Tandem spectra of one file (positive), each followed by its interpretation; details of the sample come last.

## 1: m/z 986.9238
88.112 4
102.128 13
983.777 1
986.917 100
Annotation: Best ion formula, uncertain: C63H120NO6+. A better scan would help confirm this. RT = 645 s

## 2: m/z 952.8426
339.289 3 C21H39O3+
341.283 2 C24H37O+
577.523 16
603.539 7 C39H71O4+
605.552 5 C39H73O4+
625.522 7 C41H69O4+
627.536 2 C41H71O4+
629.554 6 C41H73O4+
631.570 19 C41H75O4+
651.536 3 C43H71O4+
653.554 19 C43H73O4+
679.570 10 C45H75O4+
935.814 21
952.839 100 C61H110NO6+ precursor
Annotation: The ion is C61H110NO6+. Class: Glycerolipids. A better scan would help confirm this. RT = 639 s

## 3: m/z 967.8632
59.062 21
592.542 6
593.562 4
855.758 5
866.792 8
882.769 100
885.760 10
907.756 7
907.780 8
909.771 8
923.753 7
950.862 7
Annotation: Best ion formula, uncertain: C62H112NO6+. What was isolated is the M+1 isotope of that ion. RT = 636 s

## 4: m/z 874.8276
573.491 19
574.495 57
575.501 86 C37H67O4+
576.510 81
577.515 99 C37H69O4+
578.525 48
579.529 51 C37H71O4+
599.508 22
600.511 75
601.515 100
602.528 32
603.531 41 C39H71O4+
839.746 16
857.759 92
Annotation: Best ion formula, uncertain: C56H108NO5+. RT = 618 s

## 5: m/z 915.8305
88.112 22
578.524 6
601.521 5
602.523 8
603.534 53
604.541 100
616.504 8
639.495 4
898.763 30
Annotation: Best ion formula, uncertain: C58H108NO6+. What was isolated is the M+1 isotope of that ion. RT = 604 s

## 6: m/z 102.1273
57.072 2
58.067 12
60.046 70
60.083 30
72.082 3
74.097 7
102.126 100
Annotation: Best ion formula, uncertain: C6H16N+. Possibly formed in the source. RT = 673 s

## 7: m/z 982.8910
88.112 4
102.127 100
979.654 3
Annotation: The ion is C63H116NO6+. A better scan would help confirm this. RT = 622 s

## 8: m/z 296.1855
121.028 4
149.023 100 C8H5O3+ (C8H21NO lost)
205.085 15
279.159 16 C16H23O4+ (NH3 lost)
Annotation: Likely Dibutyl phthalate, CCCCOC(=O)c1ccccc1C(=O)OCCCC or a close isomer (C16H22O4, [M+NH4]+). Class: Benzene and substituted derivatives. RT = 675 s.
Structure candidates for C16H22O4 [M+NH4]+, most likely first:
  Dibutyl phthalate, CCCCOC(=O)c1ccccc1C(=O)OCCCC 0.45
  Diisobutyl phthalate, CC(C)COC(=O)c1ccccc1C(=O)OCC(C)C 0.03
  not listed 0.52

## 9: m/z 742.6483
161.130 6
369.352 71 C27H45+
397.385 100 C29H49+
660.935 5
725.612 5
742.653 88 C51H84NO2+ precursor
Annotation: [M+NH4]+ of C51H80O2; a weak lead is SE 29:1/22:6, CCC=CCC=CCC=CCC=CCC=CCC=CCCC(=O)OC1CCC2(C)C(=CCC3C2CCC2(C)C(C(C)CCC(CC)C(C)C)CCC32)C1 or something close to it. Class: Steroids and steroid derivatives. RT = 646 s.
Structure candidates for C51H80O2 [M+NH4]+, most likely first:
  SE 29:1/22:6, CCC=CCC=CCC=CCC=CCC=CCC=CCCC(=O)OC1CCC2(C)C(=CCC3C2CCC2(C)C(C(C)CCC(CC)C(C)C)CCC32)C1 0.70
  not listed 0.30

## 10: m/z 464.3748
74.097 60 C4H12N+
88.112 5 C5H14N+
102.131 3
207.029 4
309.192 2
341.013 5
343.007 4
447.108 13
447.139 3
464.375 100 C28H50NO4+ precursor
Annotation: Best ion formula, uncertain: C28H50NO4+. A better scan would help confirm this. RT = 651 s

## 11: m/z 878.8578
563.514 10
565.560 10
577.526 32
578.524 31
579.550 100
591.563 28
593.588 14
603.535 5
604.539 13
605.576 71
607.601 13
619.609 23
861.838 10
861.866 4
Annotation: The ion is C56H112NO5+. A better scan would help confirm this. RT = 684 s

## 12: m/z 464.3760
74.097 71 C4H12N+
88.110 3
186.232 3
301.134 4
302.159 4
377.240 2
429.368 6
447.100 5
447.133 5
464.375 100 C28H50NO4+ precursor
Annotation: Best ion formula, uncertain: C28H50NO4+. A better scan would help confirm this. RT = 684 s

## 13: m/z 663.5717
277.217 13 C18H29O2+
295.227 32 C18H31O3+
369.352 100 C27H45+
439.205 3
495.269 17
551.332 18
607.394 24
663.574 59 C45H75O3+ precursor
Annotation: C45H75O3+; most likely C45H74O3 as [M+H]+. No structure assigned. Class: Steroids and steroid derivatives. RT = 573 s.
Structure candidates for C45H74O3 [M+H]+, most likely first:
  CCCCCc1oc(CCCCCCC(=O)OC2CCC3(C)C(=CCC4C3CCC3(C)C(C(C)CCCC(C)C)CCC43)C2)c(C)c1C 0.14
  not listed 0.86

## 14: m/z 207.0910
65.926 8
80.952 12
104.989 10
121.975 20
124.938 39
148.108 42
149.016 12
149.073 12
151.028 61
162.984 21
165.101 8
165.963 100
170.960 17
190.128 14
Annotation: Likely inorganic or metal-containing ion. A better scan would help confirm this. RT = 683 s

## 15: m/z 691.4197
301.142 34
369.352 17 C27H45+
370.356 21
413.267 100
691.420 38 C40H60NaO8+ precursor
Annotation: Best ion formula, uncertain: C40H60NaO8+. RT = 681 s

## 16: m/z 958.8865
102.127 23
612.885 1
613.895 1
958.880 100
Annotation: The ion is C61H116NO6+. A better scan would help confirm this. RT = 629 s

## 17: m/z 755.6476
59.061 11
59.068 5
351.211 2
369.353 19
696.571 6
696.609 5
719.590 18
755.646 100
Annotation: Losses from the precursor: C3H9N to 696.571. Small ions: 59.061 C2H7N2+. RT = 633 s

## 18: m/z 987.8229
59.063 2
132.988 1
877.737 2
878.712 1
902.713 4 C51H101NO9P+ (C5H11N lost)
902.743 7
905.728 1
905.771 4
927.727 32
928.709 3
929.756 9 C54H106O9P+ (C2H6N2 lost)
930.800 4
943.718 3
987.812 100 C56H112N2O9P+ precursor
Annotation: Tentatively the lipid PS O-50:2 (C56H108NO9P, [M+NH4]+). A better scan would help confirm this. RT = 614 s

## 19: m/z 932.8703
74.097 2
102.128 24
603.539 1 C39H71O4+
932.866 100 C59H114NO6+ precursor
Annotation: Best ion formula, uncertain: C59H114NO6+. A better scan would help confirm this. RT = 627 s

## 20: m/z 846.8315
545.533 4
547.469 2
547.547 9 C37H71O2+
549.489 2 C35H65O4+
549.563 43 C37H73O2+
559.550 2
573.491 5
573.563 25 C39H73O2+
575.509 7
575.574 3 C39H75O2+
829.790 2
846.830 100 C55H108NO4+ precursor
Annotation: Best ion formula, uncertain: C55H108NO4+. RT = 681 s.
Structure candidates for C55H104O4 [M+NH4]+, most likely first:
  CCCCCC=CCC=CCCCCCCCC(=O)OCCCCCCCCCCCCCCCCCCCCCCCCCCCCCCCCCCCCC(=O)O 0.21
  not listed 0.79

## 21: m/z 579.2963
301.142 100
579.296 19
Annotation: The ion is C32H44NaO8+. A better scan would help confirm this. RT = 669 s

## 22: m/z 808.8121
184.073 10
507.514 3
535.548 100 C36H71O2+
563.580 4
625.515 10
721.479 3
749.512 14
808.816 82 C52H106NO4+ precursor
Annotation: C52H106NO4+; most likely C52H102O4 as [M+NH4]+. No structure assigned. Class: Fatty Acyls. RT = 689 s.
Structure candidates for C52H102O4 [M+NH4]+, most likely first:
  2-hexadecanoyloxyicosyl hexadecanoate, CCCCCCCCCCCCCCCCCCC(COC(=O)CCCCCCCCCCCCCCC)OC(=O)CCCCCCCCCCCCCCC 0.14
  CCCCCCCCCCCCCCCCCCOC(=O)CCCCCCCCCCC(CCCCCC)OC(=O)CCCCCCCCCCCCCCC (in silico) 0.03
  not listed 0.83

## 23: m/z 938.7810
309.223 1 C22H29O+
575.504 1 C37H67O4+
576.510 2
577.521 15
578.529 1 C40H68NO+
579.536 1
601.520 2 C39H69O4+
603.536 2 C39H71O4+
639.500 3 C41H67O5+
665.515 5 C43H69O5+
856.593 1
903.745 4 C59H99O6+ (H2O + NH3 lost)
921.757 9 C59H101O7+ (NH3 lost)
938.774 100 C59H104NO7+ precursor
Annotation: Best ion formula, uncertain: C59H104NO7+. A better scan would help confirm this. RT = 581 s

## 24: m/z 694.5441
369.353 100 C27H45+
397.384 7
579.539 88
694.541 22 C37H77NO8P+ precursor
Annotation: C37H77NO8P+; most likely C37H73O8P as [M+NH4]+. No structure assigned. A better scan would help confirm this. RT = 664 s

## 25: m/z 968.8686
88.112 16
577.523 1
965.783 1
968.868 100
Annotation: Best ion formula, uncertain: C62H114NO6+. RT = 622 s

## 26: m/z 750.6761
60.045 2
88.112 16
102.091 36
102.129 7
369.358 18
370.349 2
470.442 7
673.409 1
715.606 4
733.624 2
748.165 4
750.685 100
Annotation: Small ions: 102.129 C6H16N+, 88.112 C5H14N+, 60.045 C2H6NO+. RT = 646 s

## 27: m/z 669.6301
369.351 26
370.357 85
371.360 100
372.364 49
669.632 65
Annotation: Tentative formulas, best first: C44H81N2O2+ 0.14. RT = 646 s

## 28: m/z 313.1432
65.041 4
88.109 3
91.055 57 C7H7+
102.126 4
105.023 6
149.022 100 C8H5O3+ (C11H16O lost)
187.029 8
205.086 37 C12H13O3+ (C7H8O lost)
226.990 9
229.117 4
269.035 25
281.245 3
Annotation: Likely Benzyl butyl phthalate, CCCCOC(=O)c1ccccc1C(=O)OCc1ccccc1 or a close isomer (C19H20O4, [M+H]+). A better scan would help confirm this. RT = 673 s.
Structure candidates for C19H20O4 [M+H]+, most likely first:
  Benzyl butyl phthalate, CCCCOC(=O)c1ccccc1C(=O)OCc1ccccc1 0.78
  not listed 0.22

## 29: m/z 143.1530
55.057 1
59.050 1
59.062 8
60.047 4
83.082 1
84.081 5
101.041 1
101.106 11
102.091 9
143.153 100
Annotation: C8H19N2+; most likely C8H18N2 as [M+H]+. No structure assigned. RT = 670 s

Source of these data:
Sample origin: Mus musculus
Material: plasma
Strain: C57BL/6
Treatment: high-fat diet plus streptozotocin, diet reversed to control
Time: 24 weeks of age
Dataset: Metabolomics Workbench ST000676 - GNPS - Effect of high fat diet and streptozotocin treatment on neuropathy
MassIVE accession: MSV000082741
